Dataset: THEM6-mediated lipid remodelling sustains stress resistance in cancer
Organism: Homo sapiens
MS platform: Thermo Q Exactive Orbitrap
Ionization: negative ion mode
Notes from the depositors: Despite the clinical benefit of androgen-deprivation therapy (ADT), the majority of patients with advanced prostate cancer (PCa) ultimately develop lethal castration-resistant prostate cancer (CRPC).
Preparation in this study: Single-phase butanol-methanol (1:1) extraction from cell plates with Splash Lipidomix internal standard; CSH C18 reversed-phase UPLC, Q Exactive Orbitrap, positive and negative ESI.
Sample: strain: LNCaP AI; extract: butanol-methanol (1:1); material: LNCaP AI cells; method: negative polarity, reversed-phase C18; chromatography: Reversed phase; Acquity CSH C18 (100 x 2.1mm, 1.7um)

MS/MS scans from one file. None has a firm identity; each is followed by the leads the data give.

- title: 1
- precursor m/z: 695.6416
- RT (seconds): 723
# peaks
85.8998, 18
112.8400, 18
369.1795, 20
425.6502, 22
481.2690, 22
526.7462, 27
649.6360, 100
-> The ion is C43H84NO5-. The selected precursor is its M+1 isotope peak.

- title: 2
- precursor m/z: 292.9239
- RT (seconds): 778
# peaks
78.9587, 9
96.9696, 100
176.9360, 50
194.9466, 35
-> Reads as inorganic or metal-containing ion.

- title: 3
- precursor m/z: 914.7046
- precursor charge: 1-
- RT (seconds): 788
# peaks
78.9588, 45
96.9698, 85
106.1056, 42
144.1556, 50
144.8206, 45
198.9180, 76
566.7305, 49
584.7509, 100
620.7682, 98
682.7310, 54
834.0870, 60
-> Tentative composition C55H97NO7P-. Much of the strong signal is not assigned to this ion.

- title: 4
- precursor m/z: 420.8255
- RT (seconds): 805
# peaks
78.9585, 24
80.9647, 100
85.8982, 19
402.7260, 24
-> Tentative composition C10H4Cl3O6S3-.
Peak assignments: 78.9585: CClO2- | 80.9647: HO3S-

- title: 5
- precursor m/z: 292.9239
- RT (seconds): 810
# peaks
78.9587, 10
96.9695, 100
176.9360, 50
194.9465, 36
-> Reads as inorganic or metal-containing ion.

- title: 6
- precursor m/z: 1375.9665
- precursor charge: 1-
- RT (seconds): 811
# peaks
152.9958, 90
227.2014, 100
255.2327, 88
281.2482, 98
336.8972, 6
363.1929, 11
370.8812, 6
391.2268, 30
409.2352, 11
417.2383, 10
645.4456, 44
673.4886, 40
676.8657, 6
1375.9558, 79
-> Ion C75H141O17P2-, likely [M-H]- of C75H142O17P2; structure open. This scan alone may not settle the call.
Candidates for C75H142O17P2 [M-H]-, with the chance of each: CCCCCCCCC=CCCCCCCCC(=O)OC(COC(=O)CCCCCCCCCCCCCCC)COP(=O)(O)OCC(O)COP(=O)(O)OCC(COC(=O)CCCCCCCCCCCCCC)OC(=O)CCCCCCCC1CC1CCCCCC: 0.08 | something else: 0.92
Peak assignments: 152.9958: C3H6O5P- | 227.2014: C14H27O2- | 255.2327: C16H31O2- | 281.2482: C18H33O2- | 363.1929: C17H32O6P- | 409.2352: C19H38O7P- | 1375.9558: C75H141O17P2- precursor

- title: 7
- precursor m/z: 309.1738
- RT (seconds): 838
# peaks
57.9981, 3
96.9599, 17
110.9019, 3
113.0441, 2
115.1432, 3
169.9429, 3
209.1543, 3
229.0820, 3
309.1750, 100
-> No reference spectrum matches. Candidate ion formulas, none certain: C14H29O5S- 0.08.

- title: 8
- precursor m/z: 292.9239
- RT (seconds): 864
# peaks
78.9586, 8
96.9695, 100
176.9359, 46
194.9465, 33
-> Reads as inorganic or metal-containing ion.

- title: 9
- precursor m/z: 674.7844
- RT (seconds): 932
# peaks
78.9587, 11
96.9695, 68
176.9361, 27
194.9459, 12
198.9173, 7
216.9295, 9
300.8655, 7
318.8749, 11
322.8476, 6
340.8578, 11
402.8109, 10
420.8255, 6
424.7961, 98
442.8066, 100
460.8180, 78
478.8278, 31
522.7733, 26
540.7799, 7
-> Reads as inorganic or metal-containing ion.

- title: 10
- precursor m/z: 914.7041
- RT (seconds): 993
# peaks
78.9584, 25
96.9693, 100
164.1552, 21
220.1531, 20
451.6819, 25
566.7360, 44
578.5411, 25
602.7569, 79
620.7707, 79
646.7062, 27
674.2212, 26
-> Tentative composition C55H97NO7P-. Much of the strong signal is not assigned to this ion.

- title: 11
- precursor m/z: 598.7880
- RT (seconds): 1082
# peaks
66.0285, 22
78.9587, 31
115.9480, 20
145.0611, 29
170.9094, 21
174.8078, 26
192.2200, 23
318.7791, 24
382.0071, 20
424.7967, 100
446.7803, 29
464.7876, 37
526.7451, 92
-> Reads as inorganic or metal-containing ion.

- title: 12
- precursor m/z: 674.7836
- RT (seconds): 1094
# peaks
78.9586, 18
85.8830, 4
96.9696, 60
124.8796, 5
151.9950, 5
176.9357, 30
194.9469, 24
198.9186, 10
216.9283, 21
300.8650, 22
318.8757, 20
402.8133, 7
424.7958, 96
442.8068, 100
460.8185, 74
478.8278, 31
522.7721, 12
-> Reads as inorganic or metal-containing ion.

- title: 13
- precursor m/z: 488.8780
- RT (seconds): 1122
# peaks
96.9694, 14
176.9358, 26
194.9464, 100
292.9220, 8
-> Reads as inorganic or metal-containing ion.

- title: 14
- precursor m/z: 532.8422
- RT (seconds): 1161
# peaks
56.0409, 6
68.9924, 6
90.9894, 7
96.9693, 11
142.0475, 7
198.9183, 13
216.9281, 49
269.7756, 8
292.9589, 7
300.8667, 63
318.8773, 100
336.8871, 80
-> Reads as inorganic or metal-containing ion.

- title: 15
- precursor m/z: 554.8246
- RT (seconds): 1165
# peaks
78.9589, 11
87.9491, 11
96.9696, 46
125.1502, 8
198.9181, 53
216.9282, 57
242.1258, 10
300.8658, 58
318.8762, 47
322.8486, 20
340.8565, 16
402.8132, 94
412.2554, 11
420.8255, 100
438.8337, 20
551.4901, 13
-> Reads as inorganic or metal-containing ion.
